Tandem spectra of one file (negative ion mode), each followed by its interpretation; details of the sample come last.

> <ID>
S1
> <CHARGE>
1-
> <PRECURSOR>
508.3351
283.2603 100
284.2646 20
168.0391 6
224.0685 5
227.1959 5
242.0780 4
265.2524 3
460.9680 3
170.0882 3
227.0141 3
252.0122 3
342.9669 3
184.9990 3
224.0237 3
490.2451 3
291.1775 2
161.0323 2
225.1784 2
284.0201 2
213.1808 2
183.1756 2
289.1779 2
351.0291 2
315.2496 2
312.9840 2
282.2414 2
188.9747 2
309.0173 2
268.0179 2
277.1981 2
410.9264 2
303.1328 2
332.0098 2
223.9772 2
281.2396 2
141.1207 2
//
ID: C25H51NO7P-; most likely C25H52NO7P as [M-H]-. No structure assigned. Class: Glycerophospholipids. A better scan would help confirm this. Retention 266 s. Collision energy 38.2.
Annotated peaks: 224.0685: C7H15NO5P-; 283.2603: C18H35O2-
Structure candidates for C25H52NO7P [M-H]-, most likely first: CCCCCCCCCCCCCCCCCC(=O)OCC(O)COP(=O)(O)OCCN(C)C 0.43; something else 0.57

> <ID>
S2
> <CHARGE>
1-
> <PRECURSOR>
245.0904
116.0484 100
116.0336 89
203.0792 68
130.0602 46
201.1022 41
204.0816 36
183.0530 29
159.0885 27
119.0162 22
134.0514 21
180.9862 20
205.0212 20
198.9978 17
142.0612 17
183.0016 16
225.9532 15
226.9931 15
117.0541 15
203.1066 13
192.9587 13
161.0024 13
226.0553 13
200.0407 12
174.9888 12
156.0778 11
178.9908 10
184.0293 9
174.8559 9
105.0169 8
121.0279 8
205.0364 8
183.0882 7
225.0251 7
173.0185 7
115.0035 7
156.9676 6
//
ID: Composition C13H13N2O3-; not identified further. A better scan would help confirm this. Some main peaks are unassigned, so the spectrum may be mixed. Retention 370 s. Collision energy 17.

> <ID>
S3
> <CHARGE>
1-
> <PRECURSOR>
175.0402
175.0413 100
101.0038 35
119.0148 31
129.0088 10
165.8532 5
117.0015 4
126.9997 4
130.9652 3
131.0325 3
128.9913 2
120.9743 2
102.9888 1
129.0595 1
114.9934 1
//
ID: Likely calcium adduct ion: CaC4H11N2O3-. A better scan would help confirm this. Retention 324 s. Collision energy 12.

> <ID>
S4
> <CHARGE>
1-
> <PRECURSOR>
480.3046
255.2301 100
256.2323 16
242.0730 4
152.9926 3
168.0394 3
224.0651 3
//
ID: C23H47NO7P-; most likely C23H48NO7P as [M-H]-. No structure assigned. Class: Glycerophospholipids. Retention 280 s. Collision energy 36.
Annotated peaks: 255.2301: C16H31O2-
Structure candidates for C23H48NO7P [M-H]-, most likely first: CCCCCCCCCCCCCCCC(=O)OCC(O)COP(=O)(O)OCCN(C)C 0.30; something else 0.70

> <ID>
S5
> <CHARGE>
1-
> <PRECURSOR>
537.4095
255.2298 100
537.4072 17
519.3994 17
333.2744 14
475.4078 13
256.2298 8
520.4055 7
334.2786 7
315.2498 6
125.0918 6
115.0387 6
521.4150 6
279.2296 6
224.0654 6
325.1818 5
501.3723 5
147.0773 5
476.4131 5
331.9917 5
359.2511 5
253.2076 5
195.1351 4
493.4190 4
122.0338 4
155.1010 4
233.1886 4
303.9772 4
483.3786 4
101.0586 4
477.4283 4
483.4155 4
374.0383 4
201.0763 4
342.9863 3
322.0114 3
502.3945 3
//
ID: Losses from the precursor: H2O to 519.3994. By mass alone: 115.0387 C5H7O3-. No formula scored well. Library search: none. Retention 244 s. Collision energy 41.

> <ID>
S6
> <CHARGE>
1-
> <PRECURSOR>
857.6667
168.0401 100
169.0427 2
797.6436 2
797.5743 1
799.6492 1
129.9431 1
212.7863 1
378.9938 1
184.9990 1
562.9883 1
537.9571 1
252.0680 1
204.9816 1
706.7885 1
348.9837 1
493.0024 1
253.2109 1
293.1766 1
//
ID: Best ion formula, uncertain: C48H94N2O8P-. Retention 255 s. Collision energy 66.

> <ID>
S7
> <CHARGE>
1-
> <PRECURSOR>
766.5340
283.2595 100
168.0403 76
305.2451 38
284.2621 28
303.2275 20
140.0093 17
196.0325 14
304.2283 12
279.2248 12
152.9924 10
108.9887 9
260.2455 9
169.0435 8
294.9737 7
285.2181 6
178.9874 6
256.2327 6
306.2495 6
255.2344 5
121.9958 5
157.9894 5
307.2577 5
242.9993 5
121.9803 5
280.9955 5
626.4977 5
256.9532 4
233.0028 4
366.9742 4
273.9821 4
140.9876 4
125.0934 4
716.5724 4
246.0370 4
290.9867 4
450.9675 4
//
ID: Best ion formula, uncertain: C43H77NO8P-. A better scan would help confirm this. Retention 268 s. Collision energy 59.

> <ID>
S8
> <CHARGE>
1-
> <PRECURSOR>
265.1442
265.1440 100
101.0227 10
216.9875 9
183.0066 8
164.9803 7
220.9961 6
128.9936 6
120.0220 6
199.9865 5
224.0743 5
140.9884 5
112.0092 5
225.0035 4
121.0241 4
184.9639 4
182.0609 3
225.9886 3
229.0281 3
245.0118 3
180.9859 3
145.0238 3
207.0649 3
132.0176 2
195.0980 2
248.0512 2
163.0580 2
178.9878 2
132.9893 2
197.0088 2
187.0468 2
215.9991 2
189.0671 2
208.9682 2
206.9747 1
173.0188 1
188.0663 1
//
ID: Best ion formula, uncertain: C15H21O4-. A better scan would help confirm this. Retention 238 s. Collision energy 19.

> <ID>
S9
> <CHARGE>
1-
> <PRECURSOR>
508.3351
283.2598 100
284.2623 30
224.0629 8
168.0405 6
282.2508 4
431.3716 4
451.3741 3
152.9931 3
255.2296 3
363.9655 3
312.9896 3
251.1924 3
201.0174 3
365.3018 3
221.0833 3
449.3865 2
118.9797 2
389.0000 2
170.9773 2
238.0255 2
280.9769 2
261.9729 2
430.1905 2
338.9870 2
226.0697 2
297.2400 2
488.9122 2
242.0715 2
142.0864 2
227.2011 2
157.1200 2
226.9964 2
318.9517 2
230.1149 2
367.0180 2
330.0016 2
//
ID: Composition C25H51NO7P-; not identified further. A better scan would help confirm this. Retention 215 s. Collision energy 38.2.

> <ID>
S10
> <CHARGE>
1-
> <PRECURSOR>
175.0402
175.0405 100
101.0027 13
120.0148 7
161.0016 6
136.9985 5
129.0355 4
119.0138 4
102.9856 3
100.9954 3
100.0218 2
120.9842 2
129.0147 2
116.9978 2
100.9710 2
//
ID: Likely calcium adduct ion: CaC4H11N2O3-. A better scan would help confirm this. Retention 282 s. Collision energy 12.

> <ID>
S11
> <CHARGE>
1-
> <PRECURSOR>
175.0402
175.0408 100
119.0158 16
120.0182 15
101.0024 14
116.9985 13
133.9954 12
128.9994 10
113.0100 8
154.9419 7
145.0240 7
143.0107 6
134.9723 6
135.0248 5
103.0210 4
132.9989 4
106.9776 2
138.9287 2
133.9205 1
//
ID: Losses from the precursor: C2H6O to 128.9994, C5H8 to 106.9776. No formula scored well. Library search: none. Retention 425 s. Collision energy 12.

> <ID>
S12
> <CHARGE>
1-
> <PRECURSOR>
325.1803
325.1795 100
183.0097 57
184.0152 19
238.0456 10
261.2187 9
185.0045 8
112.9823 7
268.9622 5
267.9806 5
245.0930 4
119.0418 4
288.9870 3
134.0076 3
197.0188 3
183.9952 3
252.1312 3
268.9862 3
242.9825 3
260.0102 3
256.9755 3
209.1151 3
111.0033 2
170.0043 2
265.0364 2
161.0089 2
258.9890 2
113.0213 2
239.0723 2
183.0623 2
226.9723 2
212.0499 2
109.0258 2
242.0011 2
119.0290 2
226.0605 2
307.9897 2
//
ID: Best ion formula, uncertain: C18H29O3S-. The call may need more than this one scan. Retention 267 s. Collision energy 24.
Annotated peaks: 183.0097: C8H7O3S-; 325.1795: C18H29O3S- (precursor)
Structure candidates for C18H30O3S [M-H]-, most likely first: 4-dodecan-2-ylbenzenesulfonic acid, CCCCCCCCCCC(C)c1ccc(S(=O)(=O)O)cc1 0.11; 4-dodecan-3-ylbenzenesulfonic acid, CCCCCCCCCC(CC)c1ccc(S(=O)(=O)O)cc1 0.08; 4-dodecan-4-ylbenzenesulfonic acid, CCCCCCCCC(CCC)c1ccc(S(=O)(=O)O)cc1 0.03; something else 0.78

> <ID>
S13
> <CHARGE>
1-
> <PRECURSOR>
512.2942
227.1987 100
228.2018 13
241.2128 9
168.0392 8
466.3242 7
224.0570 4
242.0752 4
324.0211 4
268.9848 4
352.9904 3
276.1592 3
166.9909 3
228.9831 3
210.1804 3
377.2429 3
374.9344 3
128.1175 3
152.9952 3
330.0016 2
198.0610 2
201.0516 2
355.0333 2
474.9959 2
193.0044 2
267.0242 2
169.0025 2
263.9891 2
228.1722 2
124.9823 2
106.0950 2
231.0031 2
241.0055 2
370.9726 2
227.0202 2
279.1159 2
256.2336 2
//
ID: Best ion formula, uncertain: C23H47NO9P-. Another ion of the same compound would help confirm this. Retention 288 s. Collision energy 39.
Annotated peaks: 227.1987: C14H27O2-

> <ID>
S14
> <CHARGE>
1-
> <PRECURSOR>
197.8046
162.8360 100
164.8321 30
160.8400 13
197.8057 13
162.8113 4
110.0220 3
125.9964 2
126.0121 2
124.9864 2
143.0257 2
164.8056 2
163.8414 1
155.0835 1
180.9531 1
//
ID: Reads as inorganic or metal-containing ion. Retention 389 s. Collision energy 13.

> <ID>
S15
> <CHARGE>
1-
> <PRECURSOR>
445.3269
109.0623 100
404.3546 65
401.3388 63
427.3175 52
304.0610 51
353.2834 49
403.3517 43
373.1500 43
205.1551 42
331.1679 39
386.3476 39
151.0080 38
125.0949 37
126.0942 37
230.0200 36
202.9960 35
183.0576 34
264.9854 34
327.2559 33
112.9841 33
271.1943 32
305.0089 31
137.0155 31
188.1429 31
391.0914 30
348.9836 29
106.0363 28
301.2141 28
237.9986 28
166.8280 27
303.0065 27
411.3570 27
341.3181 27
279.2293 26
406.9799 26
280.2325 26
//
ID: Losses from the precursor: H2O to 427.3175, CO2 to 401.3388. No formula scored well. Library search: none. Retention 225 s. Collision energy 33.

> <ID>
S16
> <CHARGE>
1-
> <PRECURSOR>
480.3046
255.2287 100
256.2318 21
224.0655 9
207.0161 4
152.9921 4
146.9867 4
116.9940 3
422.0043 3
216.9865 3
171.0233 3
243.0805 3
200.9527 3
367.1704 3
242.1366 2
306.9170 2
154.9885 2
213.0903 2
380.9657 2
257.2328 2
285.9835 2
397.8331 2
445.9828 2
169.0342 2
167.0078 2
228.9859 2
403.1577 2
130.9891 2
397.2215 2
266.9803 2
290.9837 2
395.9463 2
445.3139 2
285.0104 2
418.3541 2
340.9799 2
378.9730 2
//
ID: Best ion formula, uncertain: C23H47NO7P-. Some main peaks are unassigned, so the spectrum may be mixed. Retention 251 s. Collision energy 36.

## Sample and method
Source: Homo sapiens
Acquired on: Agilent 6550 QTOF
Sample metadata: material: follicular fluid; clinical group: unexplained infertility; method: HILIC negative mode; sample source: Follicular fluid; fertility status: UI
Dataset: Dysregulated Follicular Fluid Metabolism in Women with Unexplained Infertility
